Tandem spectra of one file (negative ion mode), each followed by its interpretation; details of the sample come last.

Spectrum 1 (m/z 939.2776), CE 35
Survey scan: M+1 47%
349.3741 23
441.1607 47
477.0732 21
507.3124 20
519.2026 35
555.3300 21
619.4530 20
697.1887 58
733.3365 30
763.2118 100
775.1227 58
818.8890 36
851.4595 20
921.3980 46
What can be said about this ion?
Best ion formula, uncertain: C42H51O24-. It comes off at 43.7 min.

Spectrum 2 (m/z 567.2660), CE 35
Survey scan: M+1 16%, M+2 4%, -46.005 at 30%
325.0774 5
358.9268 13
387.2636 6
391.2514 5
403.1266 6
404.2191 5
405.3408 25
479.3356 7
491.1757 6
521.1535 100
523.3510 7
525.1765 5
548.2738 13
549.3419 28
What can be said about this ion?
Best ion formula, uncertain: C25H43O14-. A better scan would help confirm this. Some main peaks are unassigned, so the spectrum may be mixed. It comes off at 44.0 min.

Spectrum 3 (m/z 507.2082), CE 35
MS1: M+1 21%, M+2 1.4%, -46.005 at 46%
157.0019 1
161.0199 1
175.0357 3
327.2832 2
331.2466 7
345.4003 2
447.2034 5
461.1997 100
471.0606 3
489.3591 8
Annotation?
Best ion formula, uncertain: C22H35O13-. A better scan would help confirm this. It comes off at 43.5 min.

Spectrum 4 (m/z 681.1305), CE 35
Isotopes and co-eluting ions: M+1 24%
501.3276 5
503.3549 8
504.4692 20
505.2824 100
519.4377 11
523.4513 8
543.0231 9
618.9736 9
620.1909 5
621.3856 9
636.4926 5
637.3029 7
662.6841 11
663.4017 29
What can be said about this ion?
Best ion formula, uncertain: C29H29O19-. Some main peaks are unassigned, so the spectrum may be mixed. It comes off at 43.1 min.

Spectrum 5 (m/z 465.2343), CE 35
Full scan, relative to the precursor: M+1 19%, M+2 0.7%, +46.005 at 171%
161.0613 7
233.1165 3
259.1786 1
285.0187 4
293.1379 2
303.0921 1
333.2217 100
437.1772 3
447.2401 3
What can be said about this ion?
Best ion formula, uncertain: C21H37O11-. A better scan would help confirm this. Some main peaks are unassigned, so the spectrum may be mixed. It comes off at 43.1 min.

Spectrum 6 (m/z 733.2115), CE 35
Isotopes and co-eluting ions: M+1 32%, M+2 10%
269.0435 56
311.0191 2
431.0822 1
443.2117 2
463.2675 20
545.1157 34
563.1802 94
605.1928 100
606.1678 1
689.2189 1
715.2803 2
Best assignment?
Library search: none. Formula candidates: C34H41N2O12S2- (score 0.09, explains 97%). It comes off at 43.6 min.

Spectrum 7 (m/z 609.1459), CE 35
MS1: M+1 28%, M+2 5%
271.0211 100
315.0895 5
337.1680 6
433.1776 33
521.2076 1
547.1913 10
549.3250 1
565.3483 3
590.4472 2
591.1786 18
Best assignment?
Ion formula C27H29O16-; adduct and structure open. A better scan would help confirm this. Some main peaks are unassigned, so the spectrum may be mixed. It comes off at 43.9 min.

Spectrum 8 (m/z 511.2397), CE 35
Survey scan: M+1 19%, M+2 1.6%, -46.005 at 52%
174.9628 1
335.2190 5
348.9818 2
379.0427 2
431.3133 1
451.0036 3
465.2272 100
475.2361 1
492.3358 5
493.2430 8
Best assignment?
Ion formula C22H39O13-; adduct and structure open. A better scan would help confirm this. It comes off at 43.1 min.

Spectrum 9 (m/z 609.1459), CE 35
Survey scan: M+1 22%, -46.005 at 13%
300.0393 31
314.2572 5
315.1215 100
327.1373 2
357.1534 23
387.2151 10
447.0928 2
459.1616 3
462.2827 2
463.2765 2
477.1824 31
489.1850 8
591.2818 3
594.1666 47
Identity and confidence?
Best ion formula, uncertain: C27H29O16-. A better scan would help confirm this. It comes off at 44.6 min.

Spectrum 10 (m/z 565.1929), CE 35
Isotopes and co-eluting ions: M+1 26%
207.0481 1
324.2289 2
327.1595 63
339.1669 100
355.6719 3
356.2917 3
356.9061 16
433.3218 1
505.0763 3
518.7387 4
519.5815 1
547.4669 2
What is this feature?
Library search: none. Formula candidates: C27H33O13- (score 0.91, explains 52%). If right, neutral C27H34O13, [M-H]-. It comes off at 43.4 min.

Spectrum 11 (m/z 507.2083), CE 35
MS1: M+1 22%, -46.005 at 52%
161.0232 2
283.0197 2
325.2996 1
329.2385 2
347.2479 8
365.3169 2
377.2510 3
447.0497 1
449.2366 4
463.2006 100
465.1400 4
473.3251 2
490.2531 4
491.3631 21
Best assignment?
Best ion formula, uncertain: C22H35O13-. A better scan would help confirm this. Some main peaks are unassigned, so the spectrum may be mixed. It comes off at 44.0 min.

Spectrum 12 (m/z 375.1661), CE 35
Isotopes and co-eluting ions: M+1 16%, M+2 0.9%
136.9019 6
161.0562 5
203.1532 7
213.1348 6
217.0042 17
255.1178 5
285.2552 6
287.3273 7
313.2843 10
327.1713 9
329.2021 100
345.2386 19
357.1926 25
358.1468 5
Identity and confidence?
Best ion formula, uncertain: C17H27O9-. Some main peaks are unassigned, so the spectrum may be mixed. It comes off at 44.6 min.

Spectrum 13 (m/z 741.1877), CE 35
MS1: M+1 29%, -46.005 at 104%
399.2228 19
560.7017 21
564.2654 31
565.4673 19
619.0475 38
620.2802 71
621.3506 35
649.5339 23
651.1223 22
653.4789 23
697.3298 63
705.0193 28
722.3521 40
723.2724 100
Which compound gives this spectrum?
Best ion formula, uncertain: C32H37O20-. Some main peaks are unassigned, so the spectrum may be mixed. It comes off at 43.9 min.

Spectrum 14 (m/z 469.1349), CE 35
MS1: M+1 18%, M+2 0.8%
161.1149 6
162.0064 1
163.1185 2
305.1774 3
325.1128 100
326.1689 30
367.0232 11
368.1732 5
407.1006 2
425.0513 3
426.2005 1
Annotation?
Best ion formula, uncertain: C21H25O12-. It comes off at 43.6 min.

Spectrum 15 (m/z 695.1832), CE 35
268.9995 100 C3H9O14-
311.1030 6
357.3959 3
403.1993 3
431.2062 9 C24H31O7-
443.0696 8 C14H19O16-
501.3718 3
519.3879 8
533.0076 3
545.1431 23 C30H25O10-
563.1340 21
575.1643 5 C24H31O16-
651.3375 3
677.3343 22
Best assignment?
Best ion formula, uncertain: C31H35O18-. Another ion of the same compound would help confirm this. (p = 0.78) The spectrum may be mixed. It comes off at 43.9 min.

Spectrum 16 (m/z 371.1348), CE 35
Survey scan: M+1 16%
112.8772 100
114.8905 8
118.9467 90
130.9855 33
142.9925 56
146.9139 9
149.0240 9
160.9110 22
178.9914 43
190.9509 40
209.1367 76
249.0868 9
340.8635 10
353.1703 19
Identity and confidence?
Best ion formula, uncertain: C17H23O9-. A better scan would help confirm this. Some main peaks are unassigned, so the spectrum may be mixed. It comes off at 43.0 min.

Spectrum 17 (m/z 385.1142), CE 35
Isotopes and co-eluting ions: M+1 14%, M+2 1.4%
249.0703 10
267.0874 100 C13H15O6-
Annotation?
Best ion formula, uncertain: C17H21O10-. (p = 0.88). It comes off at 43.4 min.

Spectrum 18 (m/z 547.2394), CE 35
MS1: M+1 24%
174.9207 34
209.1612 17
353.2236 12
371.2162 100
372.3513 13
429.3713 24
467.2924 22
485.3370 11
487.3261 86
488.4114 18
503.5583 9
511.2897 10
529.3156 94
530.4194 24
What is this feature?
Best ion formula, uncertain: C25H39O13-. A better scan would help confirm this. Some main peaks are unassigned, so the spectrum may be mixed. It comes off at 43.2 min.

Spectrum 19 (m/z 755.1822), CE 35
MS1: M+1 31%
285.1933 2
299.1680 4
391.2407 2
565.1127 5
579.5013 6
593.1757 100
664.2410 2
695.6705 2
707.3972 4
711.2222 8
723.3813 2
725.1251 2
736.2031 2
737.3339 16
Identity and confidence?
Best ion formula, uncertain: C36H35O18-. It comes off at 44.6 min.

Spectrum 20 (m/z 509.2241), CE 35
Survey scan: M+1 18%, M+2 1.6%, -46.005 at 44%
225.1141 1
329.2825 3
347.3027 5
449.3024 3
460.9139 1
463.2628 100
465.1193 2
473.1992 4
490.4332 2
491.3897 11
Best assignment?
Best ion formula, uncertain: C22H37O13-. A better scan would help confirm this. Some main peaks are unassigned, so the spectrum may be mixed. It comes off at 44.0 min.

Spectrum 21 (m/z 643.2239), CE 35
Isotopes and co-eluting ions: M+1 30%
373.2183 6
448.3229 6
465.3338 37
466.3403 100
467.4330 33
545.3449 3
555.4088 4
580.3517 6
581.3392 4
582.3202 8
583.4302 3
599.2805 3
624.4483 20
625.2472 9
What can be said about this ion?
Best ion formula, uncertain: C29H39O16-. A better scan would help confirm this. Some main peaks are unassigned, so the spectrum may be mixed. It comes off at 43.7 min.

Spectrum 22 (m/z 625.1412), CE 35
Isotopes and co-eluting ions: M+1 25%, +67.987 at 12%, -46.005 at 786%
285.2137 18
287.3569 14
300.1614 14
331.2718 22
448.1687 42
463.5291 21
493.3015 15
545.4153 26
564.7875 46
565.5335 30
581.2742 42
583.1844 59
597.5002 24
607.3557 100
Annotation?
Best ion formula, uncertain: C27H29O17-. Some main peaks are unassigned, so the spectrum may be mixed. It comes off at 44.6 min.

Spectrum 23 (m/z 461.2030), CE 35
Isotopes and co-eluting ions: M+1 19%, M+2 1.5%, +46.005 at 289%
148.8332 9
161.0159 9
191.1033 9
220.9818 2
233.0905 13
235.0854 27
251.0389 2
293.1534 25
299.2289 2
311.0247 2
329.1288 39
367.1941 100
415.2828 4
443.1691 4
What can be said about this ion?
Best ion formula, uncertain: C21H33O11-. Another ion of the same compound would help confirm this. It comes off at 43.5 min.

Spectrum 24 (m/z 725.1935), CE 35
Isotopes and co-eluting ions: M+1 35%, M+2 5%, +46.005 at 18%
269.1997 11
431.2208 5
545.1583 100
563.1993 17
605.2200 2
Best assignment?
Best ion formula, uncertain: C32H37O19-. A better scan would help confirm this. Some main peaks are unassigned, so the spectrum may be mixed. It comes off at 43.2 min.

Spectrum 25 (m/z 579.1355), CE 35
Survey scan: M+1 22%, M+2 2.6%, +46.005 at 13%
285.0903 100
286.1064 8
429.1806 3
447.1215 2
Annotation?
Best ion formula, uncertain: C26H27O15-. A better scan would help confirm this. It comes off at 44.5 min.

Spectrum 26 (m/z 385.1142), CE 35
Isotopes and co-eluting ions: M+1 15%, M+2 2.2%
249.0435 8
267.0674 100 C16H11O4-
Which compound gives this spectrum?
Best ion formula, uncertain: C17H21O10-. A better scan would help confirm this. (p = 0.86). It comes off at 43.4 min.

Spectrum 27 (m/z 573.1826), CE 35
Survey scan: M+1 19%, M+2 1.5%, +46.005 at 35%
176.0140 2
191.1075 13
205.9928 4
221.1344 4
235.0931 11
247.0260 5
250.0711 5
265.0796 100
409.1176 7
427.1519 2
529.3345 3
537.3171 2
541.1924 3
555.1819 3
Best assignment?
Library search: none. Formula candidates: C17H39N2O15P2- (score 0.17, explains 88%). It comes off at 44.1 min.

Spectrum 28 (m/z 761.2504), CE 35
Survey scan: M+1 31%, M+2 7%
285.1967 1
361.1751 1
399.1234 28 C25H19O5-
417.1348 8 C25H21O6-
523.1647 2
552.8613 2
555.2621 11
581.2062 14 C24H37O16-
599.2328 100 C28H39O14-
743.3195 7
Identity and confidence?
Best ion formula, uncertain: C33H45O20-. (p = 0.63). It comes off at 43.5 min.

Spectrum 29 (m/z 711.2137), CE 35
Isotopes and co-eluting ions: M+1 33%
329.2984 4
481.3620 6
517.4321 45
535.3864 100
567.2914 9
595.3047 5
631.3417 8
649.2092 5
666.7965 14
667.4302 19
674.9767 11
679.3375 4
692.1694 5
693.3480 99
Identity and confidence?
Best ion formula, uncertain: C32H39O18-. Some main peaks are unassigned, so the spectrum may be mixed. It comes off at 44.4 min.

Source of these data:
Listed for the study as a whole: Petroselinum crispum, blank sample
Mass spectrometer: LTQ-FT (Thermo Fisher Scientific)
Run details: cultivar: Paramount; treatment: greenhouse grown, 15N labeled; tissue: shoot; organism: Petroselinum crispum
Project: LC-MS analysis of parsley
